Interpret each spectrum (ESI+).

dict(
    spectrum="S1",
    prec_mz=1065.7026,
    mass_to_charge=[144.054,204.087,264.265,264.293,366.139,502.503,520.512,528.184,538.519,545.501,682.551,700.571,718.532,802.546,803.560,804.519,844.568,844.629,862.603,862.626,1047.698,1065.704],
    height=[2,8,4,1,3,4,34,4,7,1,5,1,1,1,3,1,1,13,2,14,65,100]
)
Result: Tentatively CCCCCCCCCCCCCC=CC(O)C(COC1OC(CO)C(OC2OC(CO)C(O)C(OC3OC(CO)C(O)C(O)C3NC(C)=O)C2O)C(O)C1O)NC(=O)CCCCCCCCCCCCCCC or a related isomer (C54H100N2O18, [M+H]+). Likely class: Sphingolipids. Confidence 0.52. It comes off at 5.6 min.
Structure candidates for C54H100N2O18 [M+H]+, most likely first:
  GA2 d18:1/16:0, CCCCCCCCCCCCCC=CC(O)C(COC1OC(CO)C(OC2OC(CO)C(OC3OC(CO)C(O)C(O)C3NC(C)=O)C(O)C2O)C(O)C1O)NC(=O)CCCCCCCCCCCCCCC (0.15)
  CCCCCCCCCCCCCC=CC(O)C(COC1OC(CO)C(OC2OC(CO)C(O)C(OC3OC(CO)C(O)C(O)C3NC(C)=O)C2O)C(O)C1O)NC(=O)CCCCCCCCCCCCCCC (0.08)
  something else (0.77)
Peak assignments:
  1065.704 C54H101N2O18+ precursor
  1047.698 C54H99N2O17+ loss of H2O
  862.626 C46H88NO13+
  844.629 C47H88O12+•
  803.560 C42H79N2O12+
  204.087 C8H14NO5+

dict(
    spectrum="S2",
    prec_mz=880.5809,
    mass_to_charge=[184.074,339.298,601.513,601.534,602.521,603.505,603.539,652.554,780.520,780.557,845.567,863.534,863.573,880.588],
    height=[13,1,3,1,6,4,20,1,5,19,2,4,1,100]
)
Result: Best ion formula, uncertain: C45H85NO13P+. What was isolated is the M+2 isotope of that ion. Confidence 0.53. It comes off at 5.7 min.

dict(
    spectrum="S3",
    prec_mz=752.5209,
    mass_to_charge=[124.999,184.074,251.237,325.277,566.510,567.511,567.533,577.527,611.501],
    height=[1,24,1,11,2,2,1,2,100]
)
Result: Ion formula C42H75NO8P+; adduct and structure open. It comes off at 6.1 min.

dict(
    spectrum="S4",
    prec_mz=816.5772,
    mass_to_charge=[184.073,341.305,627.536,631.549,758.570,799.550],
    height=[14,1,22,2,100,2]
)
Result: Best ion formula, uncertain: C42H84NNaO10P+. This ion alone may not settle the call. Confidence 0.61. It comes off at 6.2 min.
Peak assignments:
  627.536 C41H71O4+

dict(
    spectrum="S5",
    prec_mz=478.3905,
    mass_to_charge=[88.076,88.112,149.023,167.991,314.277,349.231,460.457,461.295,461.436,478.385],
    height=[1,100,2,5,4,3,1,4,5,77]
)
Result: Fragments with one fitting formula: 88.112 C5H14N+. Ranked ion formulas (unconfirmed): C29H52NO4+, score 0.67. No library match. It comes off at 6.4 min.

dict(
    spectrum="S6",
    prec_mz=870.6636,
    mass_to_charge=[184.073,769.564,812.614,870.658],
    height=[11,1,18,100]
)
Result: Best ion formula, uncertain: C49H93NO9P+. This ion alone may not settle the call. Confidence 0.52. It comes off at 6.9 min.
Peak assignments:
  870.658 C49H93NO9P+ precursor
  812.614 C46H87NO8P+ loss of C3H6O
  184.073 C5H15NO4P+

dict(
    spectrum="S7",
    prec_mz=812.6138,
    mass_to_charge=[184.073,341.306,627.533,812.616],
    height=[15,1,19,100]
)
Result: A weak lead: PC 38:3, C46H86NO8P, [M+H]+. Confidence 0.62. It comes off at 7.0 min.
Peak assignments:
  812.616 C46H87NO8P+ precursor
  627.533 C41H71O4+
  341.306 C21H41O3+
  184.073 C5H15NO4P+

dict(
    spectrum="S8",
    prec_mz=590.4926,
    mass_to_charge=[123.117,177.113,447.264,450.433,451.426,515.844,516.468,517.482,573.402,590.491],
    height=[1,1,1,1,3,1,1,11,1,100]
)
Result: Best ion formula, uncertain: C35H69KNO3+. This ion alone may not settle the call. It comes off at 7.1 min.

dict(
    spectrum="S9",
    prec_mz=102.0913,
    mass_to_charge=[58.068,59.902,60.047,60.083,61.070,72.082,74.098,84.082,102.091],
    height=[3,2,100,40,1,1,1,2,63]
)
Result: Best ion formula, uncertain: C5H12NO+. It comes off at 7.3 min.

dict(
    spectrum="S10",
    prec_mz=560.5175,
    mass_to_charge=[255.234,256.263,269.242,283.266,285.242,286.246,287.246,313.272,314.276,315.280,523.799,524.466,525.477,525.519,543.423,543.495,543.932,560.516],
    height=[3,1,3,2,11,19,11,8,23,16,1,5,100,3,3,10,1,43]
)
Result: Best ion formula, uncertain: C33H68NO5+. What was isolated is the M+2 isotope of that ion. Confidence 0.54. It comes off at 7.4 min.

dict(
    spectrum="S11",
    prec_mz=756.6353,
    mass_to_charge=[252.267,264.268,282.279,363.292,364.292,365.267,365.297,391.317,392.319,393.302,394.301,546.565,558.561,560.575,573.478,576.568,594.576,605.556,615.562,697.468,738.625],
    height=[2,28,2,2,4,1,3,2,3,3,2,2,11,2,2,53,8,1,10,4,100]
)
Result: [M+H]+ of HexCer 38:1;O2, C44H85NO8. A better scan would help confirm this. Confidence 0.90. It comes off at 7.4 min.
Peak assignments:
  738.625 C44H84NO7+ loss of H2O
  558.561 C38H72NO+
  264.268 C18H34N+

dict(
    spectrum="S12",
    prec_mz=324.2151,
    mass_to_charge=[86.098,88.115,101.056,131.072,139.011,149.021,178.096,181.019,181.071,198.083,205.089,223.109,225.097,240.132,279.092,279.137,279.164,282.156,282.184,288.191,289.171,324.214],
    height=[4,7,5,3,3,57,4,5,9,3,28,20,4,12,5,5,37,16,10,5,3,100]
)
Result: Best ion formula, uncertain: C18H30NO4+. A better scan would help confirm this. It comes off at 7.4 min.

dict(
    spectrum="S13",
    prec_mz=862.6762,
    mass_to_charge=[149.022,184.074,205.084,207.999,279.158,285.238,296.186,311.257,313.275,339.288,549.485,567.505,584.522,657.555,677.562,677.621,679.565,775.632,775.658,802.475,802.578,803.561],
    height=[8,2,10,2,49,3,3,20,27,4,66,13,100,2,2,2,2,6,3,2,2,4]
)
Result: Best ion formula, uncertain: C48H94N3NaO6P+. This ion alone may not settle the call. It comes off at 7.4 min.

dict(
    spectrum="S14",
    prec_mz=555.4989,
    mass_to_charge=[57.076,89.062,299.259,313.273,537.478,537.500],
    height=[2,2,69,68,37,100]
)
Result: Best ion formula, uncertain: C34H67O5+. Likely class: Glycerolipids. Confidence 0.79. It comes off at 7.6 min.
Peak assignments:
  313.273 C19H37O3+
  299.259 C18H35O3+

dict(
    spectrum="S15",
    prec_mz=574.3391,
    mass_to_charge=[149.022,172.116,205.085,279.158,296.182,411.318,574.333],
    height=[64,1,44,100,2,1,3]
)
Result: Ranked ion formulas (unconfirmed): C32H48NO8+, score 0.39. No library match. It comes off at 7.8 min.

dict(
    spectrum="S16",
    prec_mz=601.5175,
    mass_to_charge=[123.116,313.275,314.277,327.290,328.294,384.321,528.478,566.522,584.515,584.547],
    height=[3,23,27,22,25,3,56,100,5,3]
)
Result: Ion formula C37H70NaO4+; adduct and structure open. This ion alone may not settle the call. It comes off at 8.0 min.

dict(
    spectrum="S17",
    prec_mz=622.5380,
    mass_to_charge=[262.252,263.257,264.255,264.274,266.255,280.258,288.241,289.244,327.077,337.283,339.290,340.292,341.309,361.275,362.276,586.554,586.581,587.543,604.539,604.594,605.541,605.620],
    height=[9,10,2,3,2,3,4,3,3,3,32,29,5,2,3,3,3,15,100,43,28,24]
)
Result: Ion formula C36H73NNaO5+; adduct and structure open. This ion alone may not settle the call. It comes off at 8.1 min.

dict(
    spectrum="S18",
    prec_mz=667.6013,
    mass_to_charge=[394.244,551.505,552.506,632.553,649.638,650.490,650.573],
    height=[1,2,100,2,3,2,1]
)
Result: Reads as inorganic or metal-containing ion. Confidence 0.65. It comes off at 8.2 min.

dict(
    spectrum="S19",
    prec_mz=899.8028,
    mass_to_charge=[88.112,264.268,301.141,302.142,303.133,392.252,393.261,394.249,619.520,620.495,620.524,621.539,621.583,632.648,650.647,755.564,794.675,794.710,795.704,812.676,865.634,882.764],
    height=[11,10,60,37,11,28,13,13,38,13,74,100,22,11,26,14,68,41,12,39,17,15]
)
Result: Best ion formula, uncertain: C53H107N2O8+. Confidence 0.59. It comes off at 8.4 min.
Peak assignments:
  795.704 C49H95O7+
  650.647 C42H84NO3+
  621.583 C40H77O4+
  621.539 C34H73N2O7+
  393.261 C18H37N2O7+
  301.141 C13H21N2O6+
  264.268 C18H34N+
  88.112 C5H14N+

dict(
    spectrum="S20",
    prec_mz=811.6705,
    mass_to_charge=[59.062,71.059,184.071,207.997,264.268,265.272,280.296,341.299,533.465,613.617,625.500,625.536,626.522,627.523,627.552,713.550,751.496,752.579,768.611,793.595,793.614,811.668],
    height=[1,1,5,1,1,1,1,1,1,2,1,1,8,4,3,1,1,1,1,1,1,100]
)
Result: Best ion formula, uncertain: C47H92N2O6P+. It comes off at 8.5 min.

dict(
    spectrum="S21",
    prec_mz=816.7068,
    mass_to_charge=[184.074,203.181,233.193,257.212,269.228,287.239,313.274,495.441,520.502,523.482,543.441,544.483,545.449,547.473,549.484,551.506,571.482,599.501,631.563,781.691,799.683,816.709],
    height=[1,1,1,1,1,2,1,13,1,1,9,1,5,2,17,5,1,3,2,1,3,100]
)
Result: Ion formula C51H94NO6+; adduct and structure open. Likely class: Glycerolipids. Confidence 0.97. It comes off at 9.8 min.
Peak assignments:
  816.709 C51H94NO6+ precursor
  799.683 C51H91O6+ loss of NH3
  631.563 C41H75O4+
  599.501 C39H67O4+
  551.506 C38H65NO+•
  547.473 C35H63O4+
  543.441 C35H59O4+
  495.441 C31H59O4+
  313.274 C19H37O3+
  257.212 C15H29O3+

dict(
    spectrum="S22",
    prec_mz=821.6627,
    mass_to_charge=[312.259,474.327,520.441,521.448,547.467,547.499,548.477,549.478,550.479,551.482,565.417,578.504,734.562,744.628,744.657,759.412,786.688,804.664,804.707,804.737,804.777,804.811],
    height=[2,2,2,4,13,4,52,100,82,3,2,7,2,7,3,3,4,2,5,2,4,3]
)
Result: Best ion formula, uncertain: C51H90NaO6+. It comes off at 9.8 min.

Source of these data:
Organism: Mus musculus
Sample: treatment: adipocyte conditioned medium, palmitate + oleate; genotype: RAGE knockout; method: QTOF positive mode; material: macrophages
Data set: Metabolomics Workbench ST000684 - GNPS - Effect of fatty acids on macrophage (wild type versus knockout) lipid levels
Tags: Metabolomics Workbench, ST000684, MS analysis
